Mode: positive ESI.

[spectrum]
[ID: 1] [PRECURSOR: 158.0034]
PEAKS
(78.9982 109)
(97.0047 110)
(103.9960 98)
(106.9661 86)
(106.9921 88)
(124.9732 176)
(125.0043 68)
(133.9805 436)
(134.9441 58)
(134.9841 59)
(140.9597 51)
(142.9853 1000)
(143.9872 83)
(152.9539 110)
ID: Likely inorganic or metal-containing ion. tR 2.2 min.

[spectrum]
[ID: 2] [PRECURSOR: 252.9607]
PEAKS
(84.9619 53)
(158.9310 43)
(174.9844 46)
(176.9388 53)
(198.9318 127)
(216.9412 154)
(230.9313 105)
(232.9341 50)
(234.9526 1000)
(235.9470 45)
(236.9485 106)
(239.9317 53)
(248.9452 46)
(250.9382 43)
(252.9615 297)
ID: Likely inorganic or metal-containing ion. tR 2.4 min.

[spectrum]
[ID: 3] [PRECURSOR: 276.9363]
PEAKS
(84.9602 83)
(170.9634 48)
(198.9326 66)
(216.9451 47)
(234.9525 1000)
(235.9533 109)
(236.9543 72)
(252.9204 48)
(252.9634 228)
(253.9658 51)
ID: Likely inorganic or metal-containing ion. tR 2.7 min.

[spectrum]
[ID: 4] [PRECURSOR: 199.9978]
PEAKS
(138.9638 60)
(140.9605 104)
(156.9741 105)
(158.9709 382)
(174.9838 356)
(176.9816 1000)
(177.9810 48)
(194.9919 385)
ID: Likely inorganic or metal-containing ion. tR 2.7 min.

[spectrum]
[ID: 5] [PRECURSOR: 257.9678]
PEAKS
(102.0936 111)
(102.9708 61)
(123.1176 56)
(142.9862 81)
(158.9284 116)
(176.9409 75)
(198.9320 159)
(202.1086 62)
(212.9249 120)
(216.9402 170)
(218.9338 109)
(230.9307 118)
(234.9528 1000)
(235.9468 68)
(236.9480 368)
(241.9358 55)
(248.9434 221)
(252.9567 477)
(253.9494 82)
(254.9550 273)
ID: Likely inorganic or metal-containing ion. tR 2.8 min.

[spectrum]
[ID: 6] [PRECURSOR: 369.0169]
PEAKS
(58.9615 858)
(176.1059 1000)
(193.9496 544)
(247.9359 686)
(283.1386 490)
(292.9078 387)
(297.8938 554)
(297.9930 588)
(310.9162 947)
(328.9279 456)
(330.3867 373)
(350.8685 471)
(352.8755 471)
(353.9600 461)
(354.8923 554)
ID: Likely inorganic or metal-containing ion. This scan alone may not settle the call. tR 2.8 min.

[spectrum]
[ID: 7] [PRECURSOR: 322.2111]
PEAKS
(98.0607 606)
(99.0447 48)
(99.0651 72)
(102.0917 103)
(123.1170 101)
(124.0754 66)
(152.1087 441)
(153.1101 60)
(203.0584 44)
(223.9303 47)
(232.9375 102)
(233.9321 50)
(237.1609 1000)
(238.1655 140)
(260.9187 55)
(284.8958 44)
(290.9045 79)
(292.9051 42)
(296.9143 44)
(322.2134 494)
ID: Ion formula probably C17H28N3O3+. This scan alone may not settle the call. tR 2.8 min.
Peak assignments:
  98.0607: C5H8NO+
  99.0447: C5H7O2+
  102.0917: C5H12NO+
  123.1170: C9H15+
  124.0754: C7H10NO+
  237.1609: C13H21N2O2+
  322.2134: C17H28N3O3+ (precursor)

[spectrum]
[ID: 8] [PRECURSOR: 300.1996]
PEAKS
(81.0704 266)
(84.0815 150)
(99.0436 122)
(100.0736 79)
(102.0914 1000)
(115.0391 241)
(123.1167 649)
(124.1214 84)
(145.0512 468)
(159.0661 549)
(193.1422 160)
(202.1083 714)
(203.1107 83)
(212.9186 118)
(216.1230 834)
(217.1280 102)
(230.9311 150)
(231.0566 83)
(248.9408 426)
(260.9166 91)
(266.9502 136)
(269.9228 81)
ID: Reads as magnesium adduct ion (MgC12H31NO4Na+). tR 2.9 min.

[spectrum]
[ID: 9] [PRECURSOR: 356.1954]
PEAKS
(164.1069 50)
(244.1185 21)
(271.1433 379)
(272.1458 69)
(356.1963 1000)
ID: Likely formula C18H27N3O3 ([M+Na]+, ion C18H27N3NaO3+). This ion alone may not settle the call. tR 3.0 min.
Peak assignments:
  164.1069: C10H14NO+
  356.1963: C18H27N3NaO3+ (precursor)

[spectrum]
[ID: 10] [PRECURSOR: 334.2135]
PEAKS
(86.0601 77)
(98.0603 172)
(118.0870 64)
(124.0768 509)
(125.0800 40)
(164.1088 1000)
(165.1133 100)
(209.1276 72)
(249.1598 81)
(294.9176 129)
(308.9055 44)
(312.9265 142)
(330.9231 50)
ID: Composition C18H28N3O3+; not identified further. This scan alone may not settle the call. Much of the strong signal is not assigned to this ion. tR 3.0 min.

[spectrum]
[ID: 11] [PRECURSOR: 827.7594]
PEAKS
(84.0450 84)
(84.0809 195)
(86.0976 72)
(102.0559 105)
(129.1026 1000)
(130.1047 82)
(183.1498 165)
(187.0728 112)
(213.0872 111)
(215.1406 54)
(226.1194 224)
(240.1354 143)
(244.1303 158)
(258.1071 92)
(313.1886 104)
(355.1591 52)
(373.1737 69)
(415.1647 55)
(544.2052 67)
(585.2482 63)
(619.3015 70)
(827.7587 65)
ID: Unknown. tR 3.0 min.

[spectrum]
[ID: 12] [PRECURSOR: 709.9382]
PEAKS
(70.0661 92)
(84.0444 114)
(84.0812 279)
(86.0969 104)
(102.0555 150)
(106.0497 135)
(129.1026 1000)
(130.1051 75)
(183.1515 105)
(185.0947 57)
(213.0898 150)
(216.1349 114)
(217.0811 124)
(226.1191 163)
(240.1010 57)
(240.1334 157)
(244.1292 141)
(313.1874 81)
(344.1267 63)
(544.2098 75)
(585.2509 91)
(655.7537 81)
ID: No confident match or formula. tR 3.0 min.

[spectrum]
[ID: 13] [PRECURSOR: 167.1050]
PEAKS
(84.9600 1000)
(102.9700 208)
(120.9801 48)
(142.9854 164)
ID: Likely inorganic or metal-containing ion. tR 3.0 min.

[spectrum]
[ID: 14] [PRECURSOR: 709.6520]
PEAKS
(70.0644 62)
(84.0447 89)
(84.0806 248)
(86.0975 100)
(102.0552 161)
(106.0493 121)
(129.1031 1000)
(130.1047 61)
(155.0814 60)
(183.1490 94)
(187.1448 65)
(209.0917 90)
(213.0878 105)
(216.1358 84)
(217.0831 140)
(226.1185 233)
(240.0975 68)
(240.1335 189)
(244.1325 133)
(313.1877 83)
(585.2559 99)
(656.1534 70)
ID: No annotation. tR 3.0 min.

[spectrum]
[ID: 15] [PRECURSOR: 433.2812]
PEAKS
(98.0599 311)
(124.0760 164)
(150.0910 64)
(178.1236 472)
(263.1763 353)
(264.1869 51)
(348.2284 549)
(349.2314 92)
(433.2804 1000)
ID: Tentatively O=C1CCCN1CCC(CC(CCN1CCCC1=O)N1CCCC1=O)N1CCCC1=O (C23H36N4O4, [M+H]+). tR 3.1 min.
Peak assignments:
  98.0599: C5H8NO+
  124.0760: C7H10NO+
  150.0910: C9H12NO+
  178.1236: C11H16NO+
  263.1763: C15H23N2O2+
  348.2284: C19H30N3O3+
  433.2804: C23H37N4O4+ (precursor)
Candidates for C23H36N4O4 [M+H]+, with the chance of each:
  O=C1CCCN1CCC(CC(CCN1CCCC1=O)N1CCCC1=O)N1CCCC1=O 0.69
  something else 0.31

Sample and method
MS platform: impact
Sample: blank injection
Method: C18 RP-UHPLC positive maXis Impact
Tags: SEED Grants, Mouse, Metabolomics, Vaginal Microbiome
